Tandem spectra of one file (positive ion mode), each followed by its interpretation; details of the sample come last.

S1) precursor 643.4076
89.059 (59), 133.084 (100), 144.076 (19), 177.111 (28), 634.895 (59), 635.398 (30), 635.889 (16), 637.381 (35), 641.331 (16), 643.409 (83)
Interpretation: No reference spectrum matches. No formula scored well. Fragments with one fitting formula: 89.059 C4H9O2+. Commonly read as 89.059 (polyethylene glycol unit), though other structures fit. Elutes at 217 s.

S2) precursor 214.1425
100.076 (3, C5H10NO+), 126.125 (11), 147.038 (3), 154.123 (7, C9H16NO+ (C2H4O2 lost)), 168.137 (41, C10H18NO+ (CH2O2 lost)), 169.140 (12), 172.130 (6), 179.137 (2), 195.139 (2), 214.142 (100, C11H20NO3+ (precursor))
Interpretation: Ion C11H20NO3+, likely [M+H]+ of C11H19NO3; structure open. A better scan would help confirm this. (p = 0.80). Elutes at 217 s.
Structure candidates for C11H19NO3 [M+H]+, most likely first: 4-methyl-2-[[(Z)-4-oxopent-2-en-2-yl]amino]pentanoic acid, CC(=O)C=C(C)NC(CC(C)C)C(=O)O, p=24% | CCC(C)C(NC(C)=CC(C)=O)C(=O)O (in silico), p=3% | none of these, p=73%

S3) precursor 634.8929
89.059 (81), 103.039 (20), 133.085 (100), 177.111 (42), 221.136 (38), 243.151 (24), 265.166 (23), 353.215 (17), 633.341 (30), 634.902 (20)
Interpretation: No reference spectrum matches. No formula scored well. Fragments with one fitting formula: 103.039 C4H7O3+, 89.059 C4H9O2+. Commonly read as 89.059 (polyethylene glycol unit), though other structures fit. Elutes at 218 s.

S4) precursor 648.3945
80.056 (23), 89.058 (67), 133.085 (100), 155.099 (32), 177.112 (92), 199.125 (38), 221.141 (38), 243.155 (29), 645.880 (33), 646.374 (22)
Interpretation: Best ion formula, uncertain: C32H58NO12+. A better scan would help confirm this. Elutes at 219 s.

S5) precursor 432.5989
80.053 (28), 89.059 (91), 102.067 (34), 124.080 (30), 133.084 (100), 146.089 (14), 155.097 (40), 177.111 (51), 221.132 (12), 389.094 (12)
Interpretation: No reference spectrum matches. No formula scored well. Fragments with one fitting formula: 89.059 C4H9O2+. Commonly read as 89.059 (polyethylene glycol unit), though other structures fit. Elutes at 219 s.

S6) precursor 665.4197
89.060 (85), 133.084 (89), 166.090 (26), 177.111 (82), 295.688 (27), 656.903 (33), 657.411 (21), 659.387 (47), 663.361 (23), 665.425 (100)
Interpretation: Best ion formula, uncertain: C32H66KO11+. A better scan would help confirm this. Some main peaks are unassigned, so the spectrum may be mixed. Elutes at 220 s.

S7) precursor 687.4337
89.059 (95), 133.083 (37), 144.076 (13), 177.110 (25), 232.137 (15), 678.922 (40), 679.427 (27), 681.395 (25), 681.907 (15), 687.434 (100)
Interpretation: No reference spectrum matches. No formula scored well. Fragments with one fitting formula: 144.076 C5H10N3O2+, 89.059 C4H9O2+. Commonly read as 89.059 (polyethylene glycol unit), though other structures fit. Elutes at 220 s.

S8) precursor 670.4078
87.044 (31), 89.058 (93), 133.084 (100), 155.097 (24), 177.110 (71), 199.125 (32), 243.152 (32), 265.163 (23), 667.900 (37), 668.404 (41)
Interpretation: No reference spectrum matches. No formula scored well. Fragments with one fitting formula: 87.044 C4H7O2+. Elutes at 221 s.

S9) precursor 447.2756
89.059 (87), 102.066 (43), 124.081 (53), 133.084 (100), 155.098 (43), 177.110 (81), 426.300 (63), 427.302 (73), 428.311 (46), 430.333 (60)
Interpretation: Best ion formula, uncertain: C26H39O6+. A better scan would help confirm this. Some main peaks are unassigned, so the spectrum may be mixed. Elutes at 221 s.

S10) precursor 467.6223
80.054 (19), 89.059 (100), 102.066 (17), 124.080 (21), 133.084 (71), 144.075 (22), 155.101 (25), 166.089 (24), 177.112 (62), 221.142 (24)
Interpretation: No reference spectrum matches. No formula scored well. Fragments with one fitting formula: 89.059 C4H9O2+. Commonly read as 89.059 (polyethylene glycol unit), though other structures fit. Elutes at 221 s.

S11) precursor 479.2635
89.059 (15, C4H9O2+), 99.043 (12, C5H7O2+), 133.085 (20), 155.099 (11), 177.111 (19, C8H17O4+), 247.170 (15, C16H23O2+), 425.231 (37, C26H33O5+ (3 H2O lost)), 461.253 (100, C26H37O7+ (H2O lost)), 462.253 (31), 479.264 (65, C26H39O8+ (precursor))
Interpretation: Ion C26H39O8+, likely [M+H]+ of C26H38O8; structure open. (p = 0.87). Elutes at 222 s.

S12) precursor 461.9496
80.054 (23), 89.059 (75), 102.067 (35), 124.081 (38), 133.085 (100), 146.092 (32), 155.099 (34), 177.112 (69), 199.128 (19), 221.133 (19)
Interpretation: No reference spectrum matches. No formula scored well. Fragments with one fitting formula: 89.059 C4H9O2+. Commonly read as 89.059 (polyethylene glycol unit), though other structures fit. Elutes at 222 s.

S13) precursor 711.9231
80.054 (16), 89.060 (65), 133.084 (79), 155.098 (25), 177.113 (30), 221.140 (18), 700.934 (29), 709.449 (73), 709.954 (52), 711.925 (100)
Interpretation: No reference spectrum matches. No formula scored well. Fragments with one fitting formula: 89.060 C4H9O2+. Commonly read as 89.060 (polyethylene glycol unit), though other structures fit. Elutes at 222 s.

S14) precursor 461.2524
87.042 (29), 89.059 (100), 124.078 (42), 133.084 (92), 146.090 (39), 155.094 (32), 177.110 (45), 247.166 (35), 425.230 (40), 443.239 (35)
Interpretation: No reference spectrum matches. No formula scored well. Neutral losses: 2 H2O to 425.230. Fragments with one fitting formula: 89.059 C4H9O2+. Commonly read as 89.059 (polyethylene glycol unit), though other structures fit. Elutes at 223 s.

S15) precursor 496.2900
89.058 (30), 133.085 (27, C6H13O3+), 177.111 (15, C8H17O4+), 221.138 (14, C10H21O5+), 247.171 (13), 425.231 (10, C26H33O5+ (H9NO3 lost)), 461.252 (73, C26H37O7+ (H2O + NH3 lost)), 462.257 (23), 479.263 (100, C26H39O8+ (NH3 lost)), 480.266 (22)
Interpretation: Best ion formula, uncertain: C26H42NO8+. This ion alone may not settle the call. (p = 0.67). Elutes at 223 s.

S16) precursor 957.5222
177.090 (4, C11H13O2+), 397.241 (5, C18H37O9+), 425.232 (12, C26H33O5+), 443.246 (6, C19H39O11+), 461.252 (69, C26H37O7+), 462.255 (13), 479.264 (100, C26H39O8+), 480.268 (29), 939.517 (7), 957.519 (14, C52H77O16+ (precursor))
Interpretation: Best ion formula, uncertain: C52H77O16+. (p = 0.78). Elutes at 223 s.

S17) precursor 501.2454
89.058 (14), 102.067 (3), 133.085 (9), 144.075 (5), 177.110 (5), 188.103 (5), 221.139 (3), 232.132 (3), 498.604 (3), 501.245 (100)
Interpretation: Ion formula C26H38NaO8+; adduct and structure open. This ion alone may not settle the call. Elutes at 224 s.

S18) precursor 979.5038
461.258 (7, C19H41O12+), 462.257 (4), 479.262 (9), 480.269 (5), 496.290 (5), 497.292 (5, C23H45O11+), 501.247 (100), 502.251 (27), 503.247 (4), 979.505 (13, C52H76NaO16+ (precursor))
Interpretation: Best ion formula, uncertain: C52H76NaO16+. This ion alone may not settle the call. (p = 0.76). Elutes at 224 s.

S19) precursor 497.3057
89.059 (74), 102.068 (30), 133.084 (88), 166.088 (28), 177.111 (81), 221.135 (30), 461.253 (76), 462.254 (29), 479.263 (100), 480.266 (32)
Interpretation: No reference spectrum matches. No formula scored well. Fragments with one fitting formula: 89.059 C4H9O2+. Commonly read as 89.059 (polyethylene glycol unit), though other structures fit. Elutes at 225 s.

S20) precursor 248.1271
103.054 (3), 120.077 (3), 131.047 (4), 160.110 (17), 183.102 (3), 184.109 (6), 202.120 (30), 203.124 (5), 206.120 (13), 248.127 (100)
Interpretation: Ion formula C14H18NO3+; adduct and structure open. A better scan would help confirm this. Elutes at 226 s.

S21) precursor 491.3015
80.057 (22), 87.043 (20, C4H7O2+), 89.059 (99), 102.066 (21), 133.084 (84), 146.093 (29), 155.100 (54), 177.112 (100), 199.122 (22), 221.137 (24)
Interpretation: Best ion formula, uncertain: C28H43O7+. A better scan would help confirm this. (p = 0.75). Elutes at 226 s.

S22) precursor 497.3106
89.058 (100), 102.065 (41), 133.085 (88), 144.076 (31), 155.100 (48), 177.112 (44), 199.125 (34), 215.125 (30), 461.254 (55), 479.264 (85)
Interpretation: Best ion formula, uncertain: C27H45O8+. A better scan would help confirm this. Some main peaks are unassigned, so the spectrum may be mixed. Elutes at 226 s.

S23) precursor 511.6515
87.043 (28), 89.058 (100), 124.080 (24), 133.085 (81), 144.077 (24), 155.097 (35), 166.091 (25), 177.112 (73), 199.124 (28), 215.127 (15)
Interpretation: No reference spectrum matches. No formula scored well. Elutes at 227 s.

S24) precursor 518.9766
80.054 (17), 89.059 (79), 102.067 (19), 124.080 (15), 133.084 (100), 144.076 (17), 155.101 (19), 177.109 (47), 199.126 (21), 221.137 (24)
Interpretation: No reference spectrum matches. No formula scored well. Fragments with one fitting formula: 89.059 C4H9O2+. Commonly read as 89.059 (polyethylene glycol unit), though other structures fit. Elutes at 227 s.

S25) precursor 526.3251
89.059 (94, C4H9O2+), 102.067 (21), 124.078 (23), 133.085 (100, C6H13O3+), 155.099 (21), 166.089 (24), 177.112 (58, C8H17O4+), 199.128 (21), 221.135 (22), 254.144 (20)
Interpretation: Best ion formula, uncertain: C24H48NO11+. A better scan would help confirm this. (p = 0.67). Elutes at 228 s.

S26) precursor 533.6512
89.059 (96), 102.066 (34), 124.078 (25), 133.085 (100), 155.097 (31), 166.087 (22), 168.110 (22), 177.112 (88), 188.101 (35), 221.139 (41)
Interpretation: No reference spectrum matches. No formula scored well. Fragments with one fitting formula: 89.059 C4H9O2+. Commonly read as 89.059 (polyethylene glycol unit), though other structures fit. Elutes at 228 s.

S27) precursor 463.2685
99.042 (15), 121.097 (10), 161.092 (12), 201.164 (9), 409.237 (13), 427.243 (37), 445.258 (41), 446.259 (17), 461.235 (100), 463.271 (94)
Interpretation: Best ion formula, uncertain: C26H39O7+. Elutes at 228 s.

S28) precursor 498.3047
89.058 (7), 367.224 (7, C24H31O3+), 421.260 (10, C24H37O6+ (C2H7NO2 lost)), 427.244 (6), 463.269 (30, C26H39O7+ (H2O + NH3 lost)), 464.271 (12), 465.275 (7), 481.279 (100, C26H41O8+ (NH3 lost)), 482.285 (17), 483.283 (7)
Interpretation: Best ion formula, uncertain: C26H44NO8+. A better scan would help confirm this. (p = 0.81). Elutes at 230 s.

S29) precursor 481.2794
99.043 (5), 409.238 (9, C26H33O4+ (H8O4 lost)), 421.256 (6, C24H37O6+ (C2H4O2 lost)), 427.247 (17, C26H35O5+ (3 H2O lost)), 428.253 (5), 435.273 (5, C25H39O6+ (CH2O2 lost)), 445.257 (9, C26H37O6+ (2 H2O lost)), 463.269 (98, C26H39O7+ (H2O lost)), 464.273 (22), 481.279 (100, C26H41O8+ (precursor))
Interpretation: Ion C26H41O8+, likely [M+H]+ of C26H40O8; structure open. (p = 0.80). Elutes at 230 s.

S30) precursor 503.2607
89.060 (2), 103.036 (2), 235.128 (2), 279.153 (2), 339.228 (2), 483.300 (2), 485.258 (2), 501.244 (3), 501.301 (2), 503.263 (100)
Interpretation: Best ion formula, uncertain: C26H40NaO8+. Elutes at 230 s.

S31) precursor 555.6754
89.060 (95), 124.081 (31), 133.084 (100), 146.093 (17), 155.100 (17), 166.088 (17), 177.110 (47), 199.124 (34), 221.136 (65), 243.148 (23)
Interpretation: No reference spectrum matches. No formula scored well. Fragments with one fitting formula: 89.060 C4H9O2+. Commonly read as 89.060 (polyethylene glycol unit), though other structures fit. Elutes at 231 s.

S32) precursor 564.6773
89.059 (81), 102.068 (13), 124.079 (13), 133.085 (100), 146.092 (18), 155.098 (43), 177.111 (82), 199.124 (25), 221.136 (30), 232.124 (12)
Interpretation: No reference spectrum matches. No formula scored well. Fragments with one fitting formula: 89.059 C4H9O2+. Commonly read as 89.059 (polyethylene glycol unit), though other structures fit. Elutes at 231 s.

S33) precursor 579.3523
87.044 (31, C4H7O2+), 89.058 (96), 102.067 (30), 124.080 (35), 133.085 (100), 155.099 (33), 177.111 (92), 199.126 (26), 221.137 (48), 243.151 (29)
Interpretation: Best ion formula, uncertain: C32H51O9+. A better scan would help confirm this. (p = 0.86). Elutes at 232 s.

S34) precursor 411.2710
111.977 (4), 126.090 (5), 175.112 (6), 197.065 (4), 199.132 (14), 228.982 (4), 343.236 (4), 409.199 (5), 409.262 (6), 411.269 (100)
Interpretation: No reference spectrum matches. No formula scored well. Elutes at 232 s.

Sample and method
Source: Homo sapiens
Instrument: maXis
Study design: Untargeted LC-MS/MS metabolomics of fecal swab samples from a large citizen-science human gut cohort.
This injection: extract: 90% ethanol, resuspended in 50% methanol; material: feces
Dataset: AmericanGut3K dataset
Accession: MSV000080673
